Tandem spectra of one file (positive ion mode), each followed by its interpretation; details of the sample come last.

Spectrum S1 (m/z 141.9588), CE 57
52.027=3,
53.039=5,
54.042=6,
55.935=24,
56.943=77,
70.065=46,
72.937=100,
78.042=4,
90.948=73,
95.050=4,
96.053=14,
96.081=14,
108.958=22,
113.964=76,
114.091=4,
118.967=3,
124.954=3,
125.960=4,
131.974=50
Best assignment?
Likely inorganic or metal-containing ion. RT = 9.1 min

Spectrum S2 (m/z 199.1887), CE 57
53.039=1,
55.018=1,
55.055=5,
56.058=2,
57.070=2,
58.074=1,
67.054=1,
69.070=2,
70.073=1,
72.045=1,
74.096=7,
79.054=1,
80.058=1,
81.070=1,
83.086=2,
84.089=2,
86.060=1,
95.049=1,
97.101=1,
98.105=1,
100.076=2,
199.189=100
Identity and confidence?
Tentatively Azacyclotridecan-2-one, O=C1CCCCCCCCCCCN1 (C12H23NO, [M+H]+). What was isolated is the M+1 isotope of that ion. RT = 9.1 min

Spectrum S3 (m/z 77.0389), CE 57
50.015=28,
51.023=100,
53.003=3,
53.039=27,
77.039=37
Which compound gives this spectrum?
Ion formula probably C6H5+. Possibly formed in the source. RT = 9.1 min.
Fragment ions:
77.039 = C6H5+ (precursor)
51.023 = C4H3+ (loss of C2H2)
50.015 = C4H2+•

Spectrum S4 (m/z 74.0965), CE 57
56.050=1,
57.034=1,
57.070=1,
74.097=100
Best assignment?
Ion formula probably C4H12N+. RT = 9.1 min

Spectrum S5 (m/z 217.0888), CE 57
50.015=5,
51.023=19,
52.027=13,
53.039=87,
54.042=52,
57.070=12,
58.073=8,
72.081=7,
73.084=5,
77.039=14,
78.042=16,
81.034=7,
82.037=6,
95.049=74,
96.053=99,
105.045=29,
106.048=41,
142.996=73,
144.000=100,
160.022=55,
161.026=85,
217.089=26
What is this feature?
Probably not a sample metabolite as such: magnesium adduct ion, MgC4H16N3O4Na+. RT = 9.1 min

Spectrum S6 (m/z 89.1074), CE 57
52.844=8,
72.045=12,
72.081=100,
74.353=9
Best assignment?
[M+H]+ of C4H12N2: Putrescine, NCCCCN. Class: Organonitrogen compounds. RT = 9.2 min.
Fragment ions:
72.081 = C4H10N+ (loss of NH3)
Candidates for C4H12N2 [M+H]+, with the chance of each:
Putrescine, NCCCCN (0.91)
not listed (0.09)

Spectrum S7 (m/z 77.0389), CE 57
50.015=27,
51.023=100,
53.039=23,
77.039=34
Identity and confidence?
Ion formula C6H5+; adduct and structure open. Possibly formed in the source. RT = 9.2 min.
Fragment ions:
77.039 = C6H5+ (precursor)
51.023 = C4H3+ (loss of C2H2)
50.015 = C4H2+•

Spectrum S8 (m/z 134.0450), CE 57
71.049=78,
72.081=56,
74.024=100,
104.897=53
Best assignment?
C4H8NO4+; most likely C4H7NO4 as [M+H]+. No structure assigned. The spectrum may be mixed. RT = 9.2 min

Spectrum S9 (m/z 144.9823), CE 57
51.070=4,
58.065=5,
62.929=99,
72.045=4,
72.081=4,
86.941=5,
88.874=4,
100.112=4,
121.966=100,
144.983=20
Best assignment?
Likely inorganic or metal-containing ion. This scan alone may not settle the call. RT = 9.2 min

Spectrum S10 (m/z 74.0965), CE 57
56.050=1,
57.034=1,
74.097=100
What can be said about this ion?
Ion formula C4H12N+; adduct and structure open. RT = 9.2 min

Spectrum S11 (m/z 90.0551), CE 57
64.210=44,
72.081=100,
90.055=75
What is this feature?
Ion formula probably C3H8NO2+. This scan alone may not settle the call. Some main peaks are unassigned, so the spectrum may be mixed. RT = 9.2 min

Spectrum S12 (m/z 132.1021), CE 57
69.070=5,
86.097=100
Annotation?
[M+H]+ of C6H13NO2; a weak lead is Isoleucine, CCC(C)C(N)C(=O)O or something close to it. Class: Carboxylic acids and derivatives. RT = 9.2 min.
Fragment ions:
86.097 = C5H12N+ (loss of CH2O2)
69.070 = C5H9+ (loss of CH5NO2)
Candidates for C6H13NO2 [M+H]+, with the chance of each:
Isoleucine, CCC(C)C(N)C(=O)O (0.53)
Leucine, CC(C)CC(N)C(=O)O (0.09)
Norleucine, CCCCC(N)C(=O)O (0.03)
not listed (0.35)

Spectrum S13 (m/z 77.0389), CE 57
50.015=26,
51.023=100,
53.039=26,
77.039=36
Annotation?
Ion formula C6H5+; adduct and structure open. Possibly formed in the source. RT = 9.3 min.
Fragment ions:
77.039 = C6H5+ (precursor)
51.023 = C4H3+ (loss of C2H2)
50.015 = C4H2+•

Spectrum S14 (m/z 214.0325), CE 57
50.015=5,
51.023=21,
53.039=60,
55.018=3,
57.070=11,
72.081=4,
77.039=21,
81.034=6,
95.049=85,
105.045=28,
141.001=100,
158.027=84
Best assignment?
No annotation. The spectrum may be mixed. RT = 9.3 min

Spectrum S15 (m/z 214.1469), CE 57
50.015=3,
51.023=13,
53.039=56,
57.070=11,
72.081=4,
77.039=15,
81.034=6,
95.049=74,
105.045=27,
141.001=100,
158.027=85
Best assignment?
Unassigned. The spectrum may be mixed. RT = 9.3 min

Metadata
Study organism: Eggerthella lenta
Acquired on: Thermo Q Exactive HF hybrid Orbitrap
This injection: time: 44; chromatography: HILIC; ACQUITY UPLC BEH Amide (150 x 2.1mm,1.7um); sample: R_2243_TP3i_2
Project: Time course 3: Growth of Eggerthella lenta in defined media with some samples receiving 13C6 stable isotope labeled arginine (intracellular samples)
